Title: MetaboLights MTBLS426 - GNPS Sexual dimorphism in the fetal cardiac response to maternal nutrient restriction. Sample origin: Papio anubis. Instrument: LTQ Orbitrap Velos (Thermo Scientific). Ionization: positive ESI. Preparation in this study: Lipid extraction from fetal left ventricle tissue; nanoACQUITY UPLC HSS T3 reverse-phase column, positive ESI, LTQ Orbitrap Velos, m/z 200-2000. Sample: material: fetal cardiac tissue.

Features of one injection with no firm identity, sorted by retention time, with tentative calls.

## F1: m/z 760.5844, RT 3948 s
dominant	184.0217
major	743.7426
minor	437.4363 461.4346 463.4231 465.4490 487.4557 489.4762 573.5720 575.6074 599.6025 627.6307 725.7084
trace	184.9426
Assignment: Ion formula probably C42H83NO8P+. This scan alone may not settle the call.

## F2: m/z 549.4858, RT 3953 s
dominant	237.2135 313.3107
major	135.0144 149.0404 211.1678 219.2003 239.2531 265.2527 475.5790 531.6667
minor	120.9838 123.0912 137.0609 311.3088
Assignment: Ion formula probably C35H65O4+. Much of the strong signal is not assigned to this ion.

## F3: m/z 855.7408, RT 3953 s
dominant	599.5028 [C39H67O4+] 855.7433 [precursor]
major	95.0850 [C7H11+] 109.1010 [C8H13+] 313.2735 [C19H37O3+] 525.4663 [C36H61O2+] 543.4775 [C36H63O3+]
minor	121.1011 [C9H13+] 123.1168 [C9H15+] 135.1168 [C10H15+] 499.4509 [C34H59O2+] 517.4617 [C34H61O3+] 545.4930 [C36H65O3+] 573.4877 [C37H65O4+]
Assignment: C55H99O6+; most likely C55H98O6 as [M+H]+. No structure assigned. Likely class: Glycerolipids. Estimated probability 0.90.

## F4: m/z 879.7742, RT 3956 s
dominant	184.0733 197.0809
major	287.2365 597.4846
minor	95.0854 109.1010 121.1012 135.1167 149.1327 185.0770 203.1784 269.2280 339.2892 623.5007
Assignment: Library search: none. No confident formula. By mass alone: 149.1327 C11H17+, 135.1167 C10H15+, 121.1012 C9H13+, 109.1010 C8H13+, 95.0854 C7H11+.

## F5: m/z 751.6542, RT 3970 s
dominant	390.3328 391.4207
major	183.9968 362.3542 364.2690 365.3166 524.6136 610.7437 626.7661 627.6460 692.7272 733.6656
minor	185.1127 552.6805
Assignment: Ion formula probably C45H87N2O6+. This ion alone may not settle the call.

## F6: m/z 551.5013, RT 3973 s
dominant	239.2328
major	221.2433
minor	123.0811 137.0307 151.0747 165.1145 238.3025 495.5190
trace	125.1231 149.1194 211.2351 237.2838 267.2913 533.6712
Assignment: The ion is C35H67O4+. This scan alone may not settle the call.

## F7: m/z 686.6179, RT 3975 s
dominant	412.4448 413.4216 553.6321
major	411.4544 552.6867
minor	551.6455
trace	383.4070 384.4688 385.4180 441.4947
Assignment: Ion formula probably C41H82NO6+. The selected precursor is its M+2 isotope peak.

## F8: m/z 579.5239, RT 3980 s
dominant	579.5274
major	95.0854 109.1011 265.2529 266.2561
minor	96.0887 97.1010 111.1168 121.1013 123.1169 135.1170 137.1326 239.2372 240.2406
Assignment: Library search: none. Ranked ion formulas (unconfirmed): C39H67N2O+, score 0.14. By mass alone: 137.1326 C10H17+, 135.1170 C10H15+, 123.1169 C9H15+, 121.1013 C9H13+, 111.1168 C8H15+, 109.1011 C8H13+, 97.1010 C7H13+, 95.0854 C7H11+.
